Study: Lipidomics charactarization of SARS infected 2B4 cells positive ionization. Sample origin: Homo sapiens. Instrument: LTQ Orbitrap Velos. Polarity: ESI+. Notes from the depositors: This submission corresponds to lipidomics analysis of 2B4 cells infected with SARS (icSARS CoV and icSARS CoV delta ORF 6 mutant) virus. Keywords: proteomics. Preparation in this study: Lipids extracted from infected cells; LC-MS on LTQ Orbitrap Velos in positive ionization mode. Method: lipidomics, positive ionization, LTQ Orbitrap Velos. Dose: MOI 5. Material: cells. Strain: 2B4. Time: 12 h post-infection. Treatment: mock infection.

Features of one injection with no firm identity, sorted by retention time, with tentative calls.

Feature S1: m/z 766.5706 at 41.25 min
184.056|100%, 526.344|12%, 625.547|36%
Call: Tentative composition C44H81NO7P+. Some main peaks are unassigned, so the spectrum may be mixed.

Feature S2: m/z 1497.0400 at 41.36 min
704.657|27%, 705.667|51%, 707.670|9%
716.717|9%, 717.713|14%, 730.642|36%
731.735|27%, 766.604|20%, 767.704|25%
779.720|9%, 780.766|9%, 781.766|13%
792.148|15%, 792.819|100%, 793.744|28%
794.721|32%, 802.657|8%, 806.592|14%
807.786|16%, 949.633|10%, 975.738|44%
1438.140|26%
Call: Tentative composition C83H152NO17P2+. This scan alone may not settle the call. Some main peaks are unassigned, so the spectrum may be mixed.

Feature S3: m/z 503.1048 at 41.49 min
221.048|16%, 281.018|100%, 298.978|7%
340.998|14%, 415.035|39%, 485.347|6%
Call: Reads as siloxane background ion. This scan alone may not settle the call. Estimated probability 0.93.

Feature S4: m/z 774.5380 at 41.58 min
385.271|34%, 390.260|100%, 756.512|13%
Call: Tentative composition C45H77NO7P+.

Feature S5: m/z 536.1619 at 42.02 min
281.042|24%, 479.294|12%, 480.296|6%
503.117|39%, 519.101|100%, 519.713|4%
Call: Reads as siloxane background ion. This scan alone may not settle the call. Estimated probability 0.93.

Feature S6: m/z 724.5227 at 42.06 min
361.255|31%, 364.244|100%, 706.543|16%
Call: Tentative composition C41H75NO7P+. This scan alone may not settle the call.

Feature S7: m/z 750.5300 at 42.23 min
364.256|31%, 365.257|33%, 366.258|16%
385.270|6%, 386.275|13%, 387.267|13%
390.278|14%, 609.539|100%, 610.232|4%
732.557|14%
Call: Tentative composition C43H77NO7P+. This scan alone may not settle the call. Estimated probability 0.64.
Peaks:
  364.256: C18H39NO4P+

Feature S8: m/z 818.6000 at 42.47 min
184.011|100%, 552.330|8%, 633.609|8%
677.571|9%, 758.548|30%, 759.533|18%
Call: Probably PC O-40:7, C48H84NO7P, as [M+H]+. This scan alone may not settle the call. Estimated probability 0.70.
Peaks:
  759.533: C45H76O7P+ loss of C3H9N
  758.548: C45H77NO6P+ loss of C3H8O

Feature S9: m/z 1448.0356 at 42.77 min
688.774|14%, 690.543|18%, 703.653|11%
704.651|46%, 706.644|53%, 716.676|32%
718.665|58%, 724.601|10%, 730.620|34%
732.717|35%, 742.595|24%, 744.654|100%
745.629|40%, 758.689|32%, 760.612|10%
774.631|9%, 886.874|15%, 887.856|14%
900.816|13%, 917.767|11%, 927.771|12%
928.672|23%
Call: Composition C82H149N2O14P2+; not identified further. Another ion of the same compound would help confirm this. Some main peaks are unassigned, so the spectrum may be mixed.

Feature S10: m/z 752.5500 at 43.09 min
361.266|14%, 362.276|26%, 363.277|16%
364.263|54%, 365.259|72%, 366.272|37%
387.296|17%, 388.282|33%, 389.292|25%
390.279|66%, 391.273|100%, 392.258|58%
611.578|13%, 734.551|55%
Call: Formula candidates: C43H79NO7P+ (94% of fragment height). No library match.

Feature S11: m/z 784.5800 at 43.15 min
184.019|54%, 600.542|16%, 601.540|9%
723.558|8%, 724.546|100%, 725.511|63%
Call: A weak lead: PC 36:3, C44H82NO8P, [M+H]+. This scan alone may not settle the call. Estimated probability 0.66.
Peaks:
  725.511: C41H74O8P+ loss of C3H9N

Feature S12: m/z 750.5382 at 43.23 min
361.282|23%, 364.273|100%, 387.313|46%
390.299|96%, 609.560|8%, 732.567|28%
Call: Tentative composition C43H77NO7P+. This scan alone may not settle the call. Estimated probability 0.69.
Peaks:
  609.560: C42H73O2+
  390.299: C24H40NO3+

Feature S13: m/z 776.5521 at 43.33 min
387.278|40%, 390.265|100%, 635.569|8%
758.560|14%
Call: Tentative composition C45H79NO7P+. Class: Glycerophospholipids. This scan alone may not settle the call. Estimated probability 0.90.
Peaks:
  390.265: C23H36NO4+

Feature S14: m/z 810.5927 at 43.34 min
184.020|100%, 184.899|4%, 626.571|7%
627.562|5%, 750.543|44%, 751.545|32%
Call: Tentative composition C46H85NO8P+. This scan alone may not settle the call.

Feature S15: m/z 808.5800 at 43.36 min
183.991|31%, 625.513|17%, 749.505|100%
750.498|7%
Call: A weak lead: PC 36:2, C44H84NO8P, [M+Na]+. Estimated probability 0.67.
Peaks:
  750.498: C40H74NNaO8P+ loss of C4H10
  749.505: C41H75NaO8P+ loss of C3H9N

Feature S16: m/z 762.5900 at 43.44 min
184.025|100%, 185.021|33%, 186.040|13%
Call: A weak lead: PC 34:0, C42H84NO8P, [M+H]+. This scan alone may not settle the call. Estimated probability 0.60.
Peaks:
  186.040: C7H8NO5+
  184.025: C7H6NO5+

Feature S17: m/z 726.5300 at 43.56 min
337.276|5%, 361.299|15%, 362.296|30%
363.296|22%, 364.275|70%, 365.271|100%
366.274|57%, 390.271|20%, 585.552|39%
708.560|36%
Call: Tentative composition C41H75NO7P+. What was isolated is the M+2 isotope of that ion. Estimated probability 0.53.

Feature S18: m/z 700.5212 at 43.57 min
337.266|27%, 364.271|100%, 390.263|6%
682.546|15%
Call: Tentative composition C39H75NO7P+. This scan alone may not settle the call.

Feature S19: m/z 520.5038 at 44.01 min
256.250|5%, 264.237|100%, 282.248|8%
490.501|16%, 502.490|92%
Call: Tentative composition C34H66NO2+. This scan alone may not settle the call.

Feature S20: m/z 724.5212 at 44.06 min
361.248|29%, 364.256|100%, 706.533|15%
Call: Tentative composition C41H75NO7P+. Class: Glycerophospholipids. This scan alone may not settle the call. Estimated probability 0.84.
Peaks:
  364.256: C18H39NO4P+

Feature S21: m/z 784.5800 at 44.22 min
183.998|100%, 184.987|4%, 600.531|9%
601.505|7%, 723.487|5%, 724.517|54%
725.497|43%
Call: Ion C44H83NO8P+, likely [M+H]+ of C44H82NO8P; structure open. This scan alone may not settle the call. Estimated probability 0.76.
Peaks:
  724.517: C41H75NO7P+ loss of C3H8O
  183.998: C3H7NO6P+

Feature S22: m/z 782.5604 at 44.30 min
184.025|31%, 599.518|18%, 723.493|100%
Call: A weak lead: PC O-34:2;O, C42H82NO8P, [M+Na]+. This scan alone may not settle the call. Estimated probability 0.56.
Peaks:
  723.493: C39H73NaO8P+ loss of C3H9N
  184.025: C7H6NO5+
